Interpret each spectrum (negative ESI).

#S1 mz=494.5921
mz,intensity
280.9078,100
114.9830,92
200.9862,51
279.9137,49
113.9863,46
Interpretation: Likely inorganic or metal-containing ion. A better scan would help confirm this. RT 5.5 min.

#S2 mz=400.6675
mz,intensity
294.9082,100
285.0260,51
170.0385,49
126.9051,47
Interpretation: Likely inorganic or metal-containing ion. A better scan would help confirm this. RT 5.6 min.

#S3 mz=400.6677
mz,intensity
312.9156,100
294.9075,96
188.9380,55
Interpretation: Likely inorganic or metal-containing ion. RT 5.7 min.

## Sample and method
Source: Asparagopsis taxiformis
Mass spectrometer: Bruker timsTOF
Material: gametophyte thalli
Sampling year: 2021
Time: Winter
This injection: site: Shikmona; month: 12; sample source: sample
Project: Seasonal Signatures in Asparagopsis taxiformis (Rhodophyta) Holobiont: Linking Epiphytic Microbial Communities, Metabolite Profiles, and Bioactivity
